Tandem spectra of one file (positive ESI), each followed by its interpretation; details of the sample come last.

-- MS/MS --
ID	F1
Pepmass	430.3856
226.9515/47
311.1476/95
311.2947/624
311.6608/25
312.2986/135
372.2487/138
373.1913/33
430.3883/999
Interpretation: Tentatively bis(2-hydroxyethyl)-methyl-(2-octadecanoyloxyethyl)azanium, CCCCCCCCCCCCCCCCCC(=O)OCC[N+](C)(CCO)CCO or a related isomer (C25H52NO4, [M]+). (p = 0.59). RT 6.9 min.
Structure candidates, most likely first: bis(2-hydroxyethyl)-methyl-(2-octadecanoyloxyethyl)azanium, CCCCCCCCCCCCCCCCCC(=O)OCC[N+](C)(CCO)CCO as [M]+ (0.59); 2-(2-prop-2-enoxyethoxy)ethyl octadecanoate, C=CCOCCOCCOC(=O)CCCCCCCCCCCCCCCCC as [M+NH4]+ (0.04); 2-[2-[2-(methylamino)ethoxy]ethoxy]ethyl octadecanoate, CCCCCCCCCCCCCCCCCC(=O)OCCOCCOCCNC as [M+H]+ (0.03); something else (0.34)
Annotated peaks: 430.3883: precursor; 311.2947: C20H39O2+

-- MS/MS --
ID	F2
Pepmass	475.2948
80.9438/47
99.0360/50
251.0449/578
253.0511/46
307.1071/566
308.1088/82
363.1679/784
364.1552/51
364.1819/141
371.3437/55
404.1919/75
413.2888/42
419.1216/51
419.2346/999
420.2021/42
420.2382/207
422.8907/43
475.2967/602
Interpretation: [M+H]+ of C28H43O4P; best candidate, uncertain: bis(2,4-ditert-butylphenyl) hydrogen phosphate, CC(C)(C)c1ccc(OP(=O)(O)Oc2ccc(C(C)(C)C)cc2C(C)(C)C)c(C(C)(C)C)c1. (p = 0.56). RT 7.1 min.
Structure candidates for C28H43O4P [M+H]+, most likely first: bis(2,4-ditert-butylphenyl) hydrogen phosphate, CC(C)(C)c1ccc(OP(=O)(O)Oc2ccc(C(C)(C)C)cc2C(C)(C)C)c(C(C)(C)C)c1 (0.56); something else (0.44)
Annotated peaks: 475.2967: precursor; 419.2346: C24H36O4P+ (C4H8 lost); 363.1679: C20H28O4P+; 307.1071: C16H20O4P+; 251.0449: C12H12O4P+

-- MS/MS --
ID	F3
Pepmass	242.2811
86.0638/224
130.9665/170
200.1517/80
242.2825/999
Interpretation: Best ion formula, uncertain: C16H36N+. This scan alone may not settle the call. RT 7.5 min.

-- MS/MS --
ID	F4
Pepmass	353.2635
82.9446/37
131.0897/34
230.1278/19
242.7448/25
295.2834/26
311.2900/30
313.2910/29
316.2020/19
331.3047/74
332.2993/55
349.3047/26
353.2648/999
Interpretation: Ion formula C19H38NaO4+; adduct and structure open. Another ion of the same compound would help confirm this. RT 7.2 min.

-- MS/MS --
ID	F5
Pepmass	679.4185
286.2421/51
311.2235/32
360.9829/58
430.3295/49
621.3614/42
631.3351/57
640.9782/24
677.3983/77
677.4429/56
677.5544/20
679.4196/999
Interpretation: Best ion formula, uncertain: C39H60NaO8+. Another ion of the same compound would help confirm this. RT 7.4 min.

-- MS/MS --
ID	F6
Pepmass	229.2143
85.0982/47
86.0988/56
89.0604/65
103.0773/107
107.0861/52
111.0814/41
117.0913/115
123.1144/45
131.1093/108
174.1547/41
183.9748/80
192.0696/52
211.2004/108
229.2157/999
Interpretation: C14H29O2+; most likely C14H28O2 as [M+H]+. No structure assigned. RT 7.0 min.

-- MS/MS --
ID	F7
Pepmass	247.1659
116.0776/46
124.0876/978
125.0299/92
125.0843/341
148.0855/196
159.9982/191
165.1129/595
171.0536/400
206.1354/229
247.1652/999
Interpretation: Ion formula C12H19N6+; adduct and structure open. This scan alone may not settle the call. (p = 0.97). RT 7.3 min.
Annotated peaks: 247.1652: precursor; 165.1129: C8H13N4+ (C4H6N2 lost); 148.0855: C8H10N3+ (C4H9N3 lost); 124.0876: C6H10N3+

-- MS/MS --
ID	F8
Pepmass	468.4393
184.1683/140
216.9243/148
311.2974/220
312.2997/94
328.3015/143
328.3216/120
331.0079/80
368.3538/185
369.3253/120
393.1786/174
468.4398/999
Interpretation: Ion formula C29H58NO3+; adduct and structure open. This scan alone may not settle the call. RT 7.4 min.

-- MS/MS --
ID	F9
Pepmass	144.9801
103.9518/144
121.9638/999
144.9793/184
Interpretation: Best ion formula, uncertain: C2H7ClO3P+. This scan alone may not settle the call. Much of the strong signal is not assigned to this ion. RT 7.5 min.

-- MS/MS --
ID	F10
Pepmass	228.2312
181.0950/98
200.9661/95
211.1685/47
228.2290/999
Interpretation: Best ion formula, uncertain: C14H30NO+. This scan alone may not settle the call. RT 7.3 min.

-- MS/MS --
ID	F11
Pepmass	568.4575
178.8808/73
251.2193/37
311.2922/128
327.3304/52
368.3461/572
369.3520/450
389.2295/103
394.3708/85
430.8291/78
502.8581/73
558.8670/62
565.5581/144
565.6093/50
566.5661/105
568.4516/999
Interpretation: Best ion formula, uncertain: C33H62NO6+. This scan alone may not settle the call. RT 7.5 min.

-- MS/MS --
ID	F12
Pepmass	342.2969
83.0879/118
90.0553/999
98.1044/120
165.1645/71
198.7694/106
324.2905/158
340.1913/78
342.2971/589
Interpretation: Tentatively the lipid FA 17:0 amide of alanine (C20H39NO3, [M+H]+). This scan alone may not settle the call. (p = 0.66). RT 7.2 min.
Annotated peaks: 342.2971: precursor; 324.2905: C20H38NO2+ (H2O lost); 165.1645: C12H21+; 90.0553: C3H8NO2+

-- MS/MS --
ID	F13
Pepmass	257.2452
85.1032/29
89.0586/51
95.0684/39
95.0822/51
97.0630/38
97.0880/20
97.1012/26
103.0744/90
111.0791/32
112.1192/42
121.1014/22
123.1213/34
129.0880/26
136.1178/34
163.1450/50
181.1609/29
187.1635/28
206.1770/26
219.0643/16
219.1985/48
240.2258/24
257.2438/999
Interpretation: C16H33O2+; most likely C16H32O2 as [M+H]+. No structure assigned. RT 7.6 min.

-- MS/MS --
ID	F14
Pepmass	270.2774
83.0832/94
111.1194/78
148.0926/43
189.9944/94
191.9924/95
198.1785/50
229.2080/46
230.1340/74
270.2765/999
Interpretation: Best ion formula, uncertain: C17H36NO+. This scan alone may not settle the call. RT 7.7 min.

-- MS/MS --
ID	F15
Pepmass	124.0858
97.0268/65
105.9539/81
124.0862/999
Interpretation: Best ion formula, uncertain: C6H10N3+. This scan alone may not settle the call. RT 7.5 min.

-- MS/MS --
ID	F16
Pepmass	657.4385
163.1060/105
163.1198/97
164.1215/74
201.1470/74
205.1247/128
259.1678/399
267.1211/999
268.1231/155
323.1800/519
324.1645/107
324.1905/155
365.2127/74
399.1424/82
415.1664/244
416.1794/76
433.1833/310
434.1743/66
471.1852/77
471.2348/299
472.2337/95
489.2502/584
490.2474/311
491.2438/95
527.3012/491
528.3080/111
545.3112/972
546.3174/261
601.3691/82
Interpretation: [M+H]+ of C39H60O8; best candidate, uncertain: CC(C)(C)c1cc(CCC(=O)OCC(CO)(CO)COC(=O)CCc2cc(C(C)(C)C)c(O)c(C(C)(C)C)c2)cc(C(C)(C)C)c1O. Class: Benzene and substituted derivatives. (p = 0.57). RT 7.4 min.
Structure candidates for C39H60O8 [M+H]+, most likely first: CC(C)(C)c1cc(CCC(=O)OCC(CO)(CO)COC(=O)CCc2cc(C(C)(C)C)c(O)c(C(C)(C)C)c2)cc(C(C)(C)C)c1O (0.57); CC(C)(C)c1cc(CCC(=O)OCC(C)(COC(=O)CCc2cc(C(C)(C)C)c(O)c(C(C)(C)C)c2)C(O)O)cc(C(C)(C)C)c1O (0.04); something else (0.39)
Annotated peaks: 601.3691: C35H53O8+ (C4H8 lost); 545.3112: C31H45O8+; 527.3012: C31H43O7+; 489.2502: C27H37O8+; 471.2348: C27H35O7+; 433.1833: C23H29O8+; 323.1800: C25H23+; 267.1211: C14H19O5+; 259.1678: C17H23O2+; 201.1470: C11H21O3+

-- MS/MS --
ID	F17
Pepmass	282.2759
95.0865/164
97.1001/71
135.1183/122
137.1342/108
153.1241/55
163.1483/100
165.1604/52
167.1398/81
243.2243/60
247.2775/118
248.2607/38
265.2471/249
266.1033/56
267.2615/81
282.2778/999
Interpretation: Ion formula C18H36NO+; adduct and structure open. This scan alone may not settle the call. RT 7.3 min.

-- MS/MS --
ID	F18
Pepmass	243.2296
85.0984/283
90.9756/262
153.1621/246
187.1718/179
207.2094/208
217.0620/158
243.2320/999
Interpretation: Best ion formula, uncertain: C15H31O2+. This scan alone may not settle the call. RT 7.2 min.

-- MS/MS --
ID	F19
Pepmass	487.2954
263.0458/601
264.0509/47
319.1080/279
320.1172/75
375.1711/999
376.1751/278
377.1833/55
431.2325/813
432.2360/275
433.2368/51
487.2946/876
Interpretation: [M+H]+ of C29H43O4P; best candidate, uncertain: CC(C)(C)c1cc2c(c(C(C)(C)C)c1)OP(=O)(O)Oc1c(cc(C(C)(C)C)cc1C(C)(C)C)C2. Class: Organic phosphoric acids and derivatives. (p = 0.56). RT 6.9 min.
Structure candidates for C29H43O4P [M+H]+, most likely first: CC(C)(C)c1cc2c(c(C(C)(C)C)c1)OP(=O)(O)Oc1c(cc(C(C)(C)C)cc1C(C)(C)C)C2 (0.56); COP1(=O)Oc2c(cc(C(C)(C)C)cc2C(C)(C)C)-c2cc(C(C)(C)C)cc(C(C)(C)C)c2O1 (0.03); CC(C)(C)c1cc(C(C)(C)C)c2cc1Cc1cc(c(C(C)(C)C)cc1C(C)(C)C)OP(=O)(O)O2 (0.03); something else (0.38)
Annotated peaks: 487.2946: precursor; 431.2325: C25H36O4P+ (C4H8 lost); 377.1833: C21H30O4P+; 375.1711: C21H28O4P+; 319.1080: C17H20O4P+

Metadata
Species: Staphylococcus aureus
Instrument: maXis
Preparation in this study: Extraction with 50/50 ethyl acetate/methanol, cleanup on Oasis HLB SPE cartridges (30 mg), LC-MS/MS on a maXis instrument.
Sample metadata: extract: ethyl acetate/methanol 50/50, SPE Oasis HLB; material: bacterial isolate extract; clinical group: atopic dermatitis
Project: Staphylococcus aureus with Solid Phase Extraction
